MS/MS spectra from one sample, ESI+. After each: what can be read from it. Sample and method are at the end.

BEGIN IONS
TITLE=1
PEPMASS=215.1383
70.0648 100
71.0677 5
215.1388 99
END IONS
Ion formula C10H19N2O3+; adduct and structure open. Possibly formed in the source. It comes off at 247 s.
Peak formulas, by exact mass: 215.1388 precursor | 70.0648 C4H8N+

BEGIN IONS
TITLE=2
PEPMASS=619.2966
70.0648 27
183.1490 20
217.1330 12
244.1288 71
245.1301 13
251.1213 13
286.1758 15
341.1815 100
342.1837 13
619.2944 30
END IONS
Low-mass fragments fit 70.0648 C4H8N+. No formula scored well. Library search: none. It comes off at 247 s.

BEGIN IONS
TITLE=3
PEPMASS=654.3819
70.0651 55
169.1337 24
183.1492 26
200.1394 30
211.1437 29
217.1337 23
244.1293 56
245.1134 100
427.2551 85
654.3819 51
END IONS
Best ion formula, uncertain: C30H52N7O9+. It comes off at 273 s.
Chance of each structure for C30H51N7O9 [M+H]+: CCC(C)C(NC(=O)C(N)CC(N)=O)C(=O)N1CCCC1C(=O)N1CCCC1C(=O)NC(CC(C)C)C(=O)NC(C(=O)O)C(C)O (0.19) | CC(C)CC(NC(=O)C1CCCN1C(=O)C1CCCN1C(=O)C(CC(C)C)NC(=O)C(N)CC(N)=O)C(=O)NC(C(=O)O)C(C)O (0.07) | not listed (0.74)
Peak formulas, by exact mass: 654.3819 precursor | 427.2551 C20H35N4O6+ | 217.1337 C13H17N2O+ | 200.1394 C9H18N3O2+ | 169.1337 C9H17N2O+ | 70.0651 C4H8N+

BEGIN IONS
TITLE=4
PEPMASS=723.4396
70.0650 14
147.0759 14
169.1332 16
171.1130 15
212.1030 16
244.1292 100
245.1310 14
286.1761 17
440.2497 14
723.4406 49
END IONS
Low-mass fragments fit 169.1332 C9H17N2O+, 147.0759 C5H11N2O3+, 70.0650 C4H8N+. Tentative formulas, best first: C38H63N2O11+ (score 0.19, explains 100%). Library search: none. It comes off at 288 s.

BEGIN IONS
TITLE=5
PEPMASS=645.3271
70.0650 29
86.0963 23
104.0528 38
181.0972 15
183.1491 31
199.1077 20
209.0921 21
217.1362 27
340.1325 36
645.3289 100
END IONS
Likely formula C28H48N6O9S ([M+H]+, ion C28H49N6O9S+). Likely class: Polypeptides. This scan alone may not settle the call. It comes off at 291 s.
Chance of each structure for C28H48N6O9S [M+H]+: CCC(C)C(NC(=O)C(CCSC)NC(=O)C1CCCN1C(=O)C(N)CCC(=O)O)C(=O)NCC(=O)NC(C(=O)O)C(C)C (0.29) | CSCCC(NC(=O)C1CCCN1C(=O)C(N)CCC(=O)O)C(=O)NC(CC(C)C)C(=O)NCC(=O)NC(C(=O)O)C(C)C (in silico) (0.05) | not listed (0.66)
Peak formulas, by exact mass: 645.3289 precursor | 217.1362 C10H21N2OS+ | 209.0921 C10H13N2O3+ | 199.1077 C9H15N2O3+ | 181.0972 C9H13N2O2+ | 104.0528 C4H10NS+ | 86.0963 C5H12N+ | 70.0650 C4H8N+

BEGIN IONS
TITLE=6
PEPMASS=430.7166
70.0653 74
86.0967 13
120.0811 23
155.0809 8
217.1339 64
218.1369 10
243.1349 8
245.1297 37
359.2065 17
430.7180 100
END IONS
Low-mass fragments fit 86.0967 C5H12N+, 70.0653 C4H8N+. No formula scored well. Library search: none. It comes off at 305 s.

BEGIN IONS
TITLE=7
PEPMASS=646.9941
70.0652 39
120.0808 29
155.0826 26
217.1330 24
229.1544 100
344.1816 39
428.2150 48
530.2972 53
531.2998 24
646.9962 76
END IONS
Low-mass fragments fit 70.0652 C4H8N+. No formula scored well. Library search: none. It comes off at 319 s.

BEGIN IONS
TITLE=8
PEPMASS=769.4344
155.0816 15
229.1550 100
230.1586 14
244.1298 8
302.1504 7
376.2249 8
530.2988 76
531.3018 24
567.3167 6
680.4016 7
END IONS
Low-mass fragments fit 155.0816 C7H11N2O2+. No formula scored well. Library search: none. It comes off at 329 s.

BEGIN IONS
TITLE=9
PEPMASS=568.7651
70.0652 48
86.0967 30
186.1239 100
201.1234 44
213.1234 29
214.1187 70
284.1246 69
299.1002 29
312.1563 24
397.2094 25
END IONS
Low-mass fragments fit 86.0967 C5H12N+, 70.0652 C4H8N+. No formula scored well. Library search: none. It comes off at 339 s.

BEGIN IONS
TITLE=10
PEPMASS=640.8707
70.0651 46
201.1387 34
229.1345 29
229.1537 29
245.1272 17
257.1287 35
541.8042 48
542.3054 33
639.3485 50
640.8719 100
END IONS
Low-mass fragments fit 70.0651 C4H8N+. No formula scored well. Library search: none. It comes off at 343 s.

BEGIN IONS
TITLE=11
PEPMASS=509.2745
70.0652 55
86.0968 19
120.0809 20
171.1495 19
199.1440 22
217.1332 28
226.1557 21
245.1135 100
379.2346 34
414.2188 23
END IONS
Low-mass fragments fit 171.1495 C9H19N2O+, 86.0968 C5H12N+, 70.0652 C4H8N+. Tentative formulas, best first: C28H37N4O5+ (score 0.09, explains 91%). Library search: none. It comes off at 350 s.

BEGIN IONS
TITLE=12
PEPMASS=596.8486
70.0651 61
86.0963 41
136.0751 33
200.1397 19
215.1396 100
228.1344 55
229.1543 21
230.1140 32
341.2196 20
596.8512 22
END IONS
Low-mass fragments fit 86.0963 C5H12N+, 70.0651 C4H8N+. No formula scored well. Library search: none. It comes off at 369 s.

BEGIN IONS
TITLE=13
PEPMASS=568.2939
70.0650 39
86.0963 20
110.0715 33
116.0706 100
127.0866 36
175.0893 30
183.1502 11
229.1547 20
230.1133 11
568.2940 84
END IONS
Low-mass fragments fit 127.0866 C6H11N2O+, 116.0706 C5H10NO2+, 86.0963 C5H12N+, 70.0650 C4H8N+. No formula scored well. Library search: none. It comes off at 374 s.

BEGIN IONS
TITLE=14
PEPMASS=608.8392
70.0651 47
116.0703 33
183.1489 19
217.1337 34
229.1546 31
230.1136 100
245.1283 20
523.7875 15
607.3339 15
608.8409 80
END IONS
Low-mass fragments fit 116.0703 C5H10NO2+, 70.0651 C4H8N+. No formula scored well. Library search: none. It comes off at 375 s.

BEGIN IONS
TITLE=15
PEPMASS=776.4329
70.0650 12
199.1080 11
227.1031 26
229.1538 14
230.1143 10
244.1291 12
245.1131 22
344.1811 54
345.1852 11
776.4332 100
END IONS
Low-mass fragments fit 70.0650 C4H8N+. No formula scored well. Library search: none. It comes off at 377 s.

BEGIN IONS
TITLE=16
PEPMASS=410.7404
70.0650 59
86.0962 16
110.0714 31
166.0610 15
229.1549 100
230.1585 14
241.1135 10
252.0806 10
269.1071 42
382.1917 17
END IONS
Low-mass fragments fit 86.0962 C5H12N+, 70.0650 C4H8N+. No formula scored well. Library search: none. It comes off at 380 s.

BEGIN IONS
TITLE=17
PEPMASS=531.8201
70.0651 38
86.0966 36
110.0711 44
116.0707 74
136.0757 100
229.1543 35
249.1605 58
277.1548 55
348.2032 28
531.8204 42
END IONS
Low-mass fragments fit 136.0757 C8H10NO+, 116.0707 C5H10NO2+, 110.0711 C5H8N3+, 86.0966 C5H12N+, 70.0651 C4H8N+. No formula scored well. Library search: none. It comes off at 405 s.

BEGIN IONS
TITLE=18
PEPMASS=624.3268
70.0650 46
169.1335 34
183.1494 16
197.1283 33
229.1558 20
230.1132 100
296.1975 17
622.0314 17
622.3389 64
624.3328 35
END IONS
Low-mass fragments fit 169.1335 C9H17N2O+, 70.0650 C4H8N+. No formula scored well. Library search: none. It comes off at 406 s.

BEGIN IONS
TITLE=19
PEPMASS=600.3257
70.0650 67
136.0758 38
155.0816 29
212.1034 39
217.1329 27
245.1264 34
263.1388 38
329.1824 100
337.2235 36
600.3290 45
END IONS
Low-mass fragments fit 155.0816 C7H11N2O2+, 136.0758 C8H10NO+, 70.0650 C4H8N+. No formula scored well. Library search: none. It comes off at 407 s.

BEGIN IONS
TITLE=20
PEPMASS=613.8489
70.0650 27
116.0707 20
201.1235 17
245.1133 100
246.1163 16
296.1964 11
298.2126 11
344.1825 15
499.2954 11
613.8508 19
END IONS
Low-mass fragments fit 116.0707 C5H10NO2+, 70.0650 C4H8N+. No formula scored well. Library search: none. It comes off at 409 s.

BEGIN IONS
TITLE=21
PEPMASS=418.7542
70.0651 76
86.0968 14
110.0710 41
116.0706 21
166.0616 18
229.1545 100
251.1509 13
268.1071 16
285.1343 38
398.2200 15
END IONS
Low-mass fragments fit 116.0706 C5H10NO2+, 110.0710 C5H8N3+, 86.0968 C5H12N+, 70.0651 C4H8N+. No formula scored well. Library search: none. It comes off at 416 s.

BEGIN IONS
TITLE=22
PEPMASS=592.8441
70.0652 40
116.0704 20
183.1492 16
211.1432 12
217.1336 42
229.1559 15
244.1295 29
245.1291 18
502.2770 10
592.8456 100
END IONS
Low-mass fragments fit 116.0704 C5H10NO2+, 70.0652 C4H8N+. No formula scored well. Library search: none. It comes off at 417 s.

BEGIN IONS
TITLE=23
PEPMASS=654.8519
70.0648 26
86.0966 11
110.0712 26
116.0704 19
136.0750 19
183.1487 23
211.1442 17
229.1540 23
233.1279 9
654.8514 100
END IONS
Low-mass fragments fit 116.0704 C5H10NO2+, 110.0712 C5H8N3+, 86.0966 C5H12N+, 70.0648 C4H8N+. No formula scored well. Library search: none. It comes off at 423 s.

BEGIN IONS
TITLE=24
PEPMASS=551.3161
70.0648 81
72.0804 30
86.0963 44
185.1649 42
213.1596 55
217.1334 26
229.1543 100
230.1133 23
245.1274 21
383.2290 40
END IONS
Low-mass fragments fit 86.0963 C5H12N+, 72.0804 C4H10N+, 70.0648 C4H8N+. No formula scored well. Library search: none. It comes off at 430 s.

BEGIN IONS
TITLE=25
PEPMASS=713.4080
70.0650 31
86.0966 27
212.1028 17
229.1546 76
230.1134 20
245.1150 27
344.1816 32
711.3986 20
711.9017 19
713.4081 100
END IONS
Low-mass fragments fit 86.0966 C5H12N+, 70.0650 C4H8N+. No formula scored well. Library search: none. It comes off at 438 s.

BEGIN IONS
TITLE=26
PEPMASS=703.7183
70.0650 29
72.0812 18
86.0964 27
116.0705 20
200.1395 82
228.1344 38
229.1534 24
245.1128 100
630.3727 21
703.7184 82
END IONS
Low-mass fragments fit 116.0705 C5H10NO2+, 86.0964 C5H12N+, 72.0812 C4H10N+, 70.0650 C4H8N+. No formula scored well. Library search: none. It comes off at 448 s.

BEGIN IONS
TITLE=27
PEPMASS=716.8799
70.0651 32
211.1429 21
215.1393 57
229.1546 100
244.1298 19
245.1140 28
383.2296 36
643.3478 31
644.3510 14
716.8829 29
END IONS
Low-mass fragments fit 70.0651 C4H8N+. No formula scored well. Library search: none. It comes off at 454 s.

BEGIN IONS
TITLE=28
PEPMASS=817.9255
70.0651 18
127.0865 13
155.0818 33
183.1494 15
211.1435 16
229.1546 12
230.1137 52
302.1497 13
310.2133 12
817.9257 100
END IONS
Low-mass fragments fit 127.0865 C6H11N2O+, 70.0651 C4H8N+. No formula scored well. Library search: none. It comes off at 456 s.

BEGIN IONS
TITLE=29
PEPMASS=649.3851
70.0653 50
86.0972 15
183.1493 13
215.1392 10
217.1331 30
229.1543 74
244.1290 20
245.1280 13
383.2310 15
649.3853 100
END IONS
Low-mass fragments fit 70.0653 C4H8N+. Tentative formulas, best first: C35H57N2O7S+ (score 0.14, explains 88%). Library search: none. It comes off at 457 s.

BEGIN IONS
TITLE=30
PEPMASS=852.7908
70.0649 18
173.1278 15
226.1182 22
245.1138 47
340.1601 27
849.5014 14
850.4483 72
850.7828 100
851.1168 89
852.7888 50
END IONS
Low-mass fragments fit 70.0649 C4H8N+. No formula scored well. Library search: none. It comes off at 460 s.

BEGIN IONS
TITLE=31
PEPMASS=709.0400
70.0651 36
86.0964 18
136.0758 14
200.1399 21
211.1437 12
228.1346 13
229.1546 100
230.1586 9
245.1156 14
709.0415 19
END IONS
Low-mass fragments fit 136.0758 C8H10NO+, 86.0964 C5H12N+, 70.0651 C4H8N+. No formula scored well. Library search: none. It comes off at 461 s.

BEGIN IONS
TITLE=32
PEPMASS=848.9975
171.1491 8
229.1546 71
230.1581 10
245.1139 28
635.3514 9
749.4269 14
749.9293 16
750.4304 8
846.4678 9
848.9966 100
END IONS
Low-mass fragments fit 171.1491 C9H19N2O+. No formula scored well. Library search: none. It comes off at 462 s.

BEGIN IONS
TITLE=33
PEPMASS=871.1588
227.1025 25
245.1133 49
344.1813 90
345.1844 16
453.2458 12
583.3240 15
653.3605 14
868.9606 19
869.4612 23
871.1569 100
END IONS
No formula scored well. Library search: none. It comes off at 466 s.

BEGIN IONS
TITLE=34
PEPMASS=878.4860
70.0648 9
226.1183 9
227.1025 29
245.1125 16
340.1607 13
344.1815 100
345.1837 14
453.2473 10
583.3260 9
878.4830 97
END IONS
Low-mass fragments fit 70.0648 C4H8N+. No formula scored well. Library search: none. It comes off at 469 s.

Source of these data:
Instrument: impact
Run type: medium control
Medium: LB
Extract: solid-phase extraction
Time: 48 h
Study: Burkholderia trimethoprim LB
Accession: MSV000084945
